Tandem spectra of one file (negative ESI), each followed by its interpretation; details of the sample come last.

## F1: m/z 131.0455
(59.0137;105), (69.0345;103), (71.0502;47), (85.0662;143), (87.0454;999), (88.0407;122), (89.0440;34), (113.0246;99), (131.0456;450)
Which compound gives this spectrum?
Low-mass fragments fit 88.0407 C3H6NO2-, 87.0454 C4H7O2-, 59.0137 C2H3O2-. The spectrum may be mixed. Retention time: 423 s. Energy setting: 40.

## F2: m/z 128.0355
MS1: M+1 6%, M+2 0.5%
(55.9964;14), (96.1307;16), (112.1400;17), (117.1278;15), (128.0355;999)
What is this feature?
Ion formula probably C5H6NO3-. Retention time: 424 s. Energy setting: 40.

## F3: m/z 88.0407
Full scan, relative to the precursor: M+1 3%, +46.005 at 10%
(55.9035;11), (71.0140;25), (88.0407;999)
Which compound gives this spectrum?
Precursor loses NH3 to 71.0140. Ion formula probably C3H6NO2-. (p = 0.73). Retention time: 380 s. Energy setting: 40.
Ranked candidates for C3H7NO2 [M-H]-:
  Alanine, CC(N)C(=O)O, p=7%
  Lactamide, CC(O)C(N)=O, p=4%
  none of these, p=89%

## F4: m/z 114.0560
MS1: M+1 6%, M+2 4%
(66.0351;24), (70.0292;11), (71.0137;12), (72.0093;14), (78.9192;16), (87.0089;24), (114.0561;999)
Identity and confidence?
Precursor loses C3H6 to 72.0093. Peaks explained: 72.0093 C2H2NO2-, 71.0137 C3H3O2-, 70.0292 C3H4NO-, 66.0351 C4H4N-. Ion formula probably C5H8NO2-. (p = 0.86). Retention time: 360 s. Energy setting: 40.

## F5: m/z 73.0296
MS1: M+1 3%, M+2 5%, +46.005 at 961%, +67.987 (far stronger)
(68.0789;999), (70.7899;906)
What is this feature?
Ion formula probably C3H5O2-. May be an in-source fragment. Some main peaks are unassigned, so the spectrum may be mixed. Retention time: 373 s. Energy setting: 40.

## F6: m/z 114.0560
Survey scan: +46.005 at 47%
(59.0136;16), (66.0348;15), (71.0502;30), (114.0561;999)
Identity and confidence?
Precursor loses HNCO to 71.0502. Main product ions: 71.0502 C4H7O-, 66.0348 C4H4N-, 59.0136 C2H3O2-. Ion C5H8NO2-, likely [M-H]- of C5H9NO2; structure open. (p = 0.85). Retention time: 427 s. Energy setting: 40.

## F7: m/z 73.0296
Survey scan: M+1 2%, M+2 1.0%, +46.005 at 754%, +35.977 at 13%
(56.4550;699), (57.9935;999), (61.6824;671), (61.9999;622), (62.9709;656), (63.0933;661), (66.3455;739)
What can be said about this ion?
Ion formula probably C3H5O2-. May be an in-source fragment. Some main peaks are unassigned, so the spectrum may be mixed. Retention time: 292 s. Energy setting: 40.

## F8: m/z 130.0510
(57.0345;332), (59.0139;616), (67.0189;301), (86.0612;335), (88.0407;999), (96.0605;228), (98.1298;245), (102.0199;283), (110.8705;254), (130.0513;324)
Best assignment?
Precursor loses C2H2O to 88.0407, CO2 to 86.0612. Fragment formulas: 88.0407 C3H6NO2-, 59.0139 C2H3O2-. Ion formula probably C5H8NO3-. (p = 0.87) The spectrum may be mixed. Retention time: 386 s. Energy setting: 40.

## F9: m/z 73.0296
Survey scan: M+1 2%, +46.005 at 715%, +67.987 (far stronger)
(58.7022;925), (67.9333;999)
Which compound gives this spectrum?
Ion formula probably C3H5O2-. May be an in-source fragment. Some main peaks are unassigned, so the spectrum may be mixed. Retention time: 304 s. Energy setting: 40.

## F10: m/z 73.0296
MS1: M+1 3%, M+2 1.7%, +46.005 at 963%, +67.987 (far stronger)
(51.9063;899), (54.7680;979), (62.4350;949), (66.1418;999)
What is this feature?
Ion formula probably C3H5O2-. May be an in-source fragment. Some main peaks are unassigned, so the spectrum may be mixed. Retention time: 350 s. Energy setting: 40.

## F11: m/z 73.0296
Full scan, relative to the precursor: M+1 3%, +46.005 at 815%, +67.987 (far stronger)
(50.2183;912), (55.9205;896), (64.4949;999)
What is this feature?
Ion formula probably C3H5O2-. May be an in-source fragment. Some main peaks are unassigned, so the spectrum may be mixed. Retention time: 315 s. Energy setting: 40.

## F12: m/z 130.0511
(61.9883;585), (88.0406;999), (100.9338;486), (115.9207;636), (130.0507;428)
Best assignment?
Precursor loses C2H2O to 88.0406, C5H8 to 61.9883. Ion formula probably C5H8NO3-. Likely class: Carboxylic acids and derivatives. (p = 0.86) The spectrum may be mixed. Retention time: 282 s. Energy setting: 40.

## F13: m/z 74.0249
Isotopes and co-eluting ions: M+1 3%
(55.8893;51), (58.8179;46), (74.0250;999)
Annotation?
Ion formula C2H4NO2-; adduct and structure open. May be an in-source fragment. Retention time: 418 s. Energy setting: 40.

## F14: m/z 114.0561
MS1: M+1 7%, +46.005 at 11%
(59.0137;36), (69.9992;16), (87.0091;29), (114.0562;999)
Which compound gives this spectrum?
Ion formula C5H8NO2-; adduct and structure open. A better scan would help confirm this. Retention time: 394 s. Energy setting: 40.

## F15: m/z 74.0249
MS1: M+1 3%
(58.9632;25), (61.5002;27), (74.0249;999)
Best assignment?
Ion formula C2H4NO2-; adduct and structure open. May be an in-source fragment. Retention time: 407 s. Energy setting: 40.

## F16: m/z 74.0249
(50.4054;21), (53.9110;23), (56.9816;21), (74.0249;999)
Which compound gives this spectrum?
Ion formula C2H4NO2-; adduct and structure open. May be an in-source fragment. Retention time: 384 s. Energy setting: 40.

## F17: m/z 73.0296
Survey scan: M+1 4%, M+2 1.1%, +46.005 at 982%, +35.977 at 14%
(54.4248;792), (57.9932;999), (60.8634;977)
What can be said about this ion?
Ion formula probably C3H5O2-. May be an in-source fragment. Some main peaks are unassigned, so the spectrum may be mixed. Retention time: 281 s. Energy setting: 40.

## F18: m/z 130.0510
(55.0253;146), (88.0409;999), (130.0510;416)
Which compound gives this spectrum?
Precursor loses C2H2O to 88.0409. Ion formula C5H8NO3-; adduct and structure open. Likely class: Carboxylic acids and derivatives. A better scan would help confirm this. (p = 0.94) The spectrum may be mixed. Retention time: 328 s. Energy setting: 40.

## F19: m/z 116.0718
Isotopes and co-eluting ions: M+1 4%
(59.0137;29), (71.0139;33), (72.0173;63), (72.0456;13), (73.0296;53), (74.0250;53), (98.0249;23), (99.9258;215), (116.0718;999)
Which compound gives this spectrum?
Precursor loses C3H6 to 74.0250, C2H7N to 71.0139. Ion formula C5H10NO2-; adduct and structure open. Retention time: 308 s. Energy setting: 40.

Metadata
Species: Mus musculus
Instrument: Thermo Q Exactive Orbitrap
Study design: Tests whether myeloid arginase-1 activity drives arginine depletion in the pancreatic tumor microenvironment. Orthotopic pancreatic tumors were grown in myeloid Arg1 knockout mice versus floxed controls, or in mice given the arginase inhibitor CB-1158 versus vehicle. Amino acids in tumor interstitial fluid were measured.
Sample metadata: dose: 100 mg/kg; treatment: arginase inhibitor CB-1158; material: tumor interstitial fluid (pancreatic ductal adenocarcinoma); time: 2 hours after treatment; chromatography: HILIC; XBridge Amide (100 x 4.6mm,3.5um)
Project: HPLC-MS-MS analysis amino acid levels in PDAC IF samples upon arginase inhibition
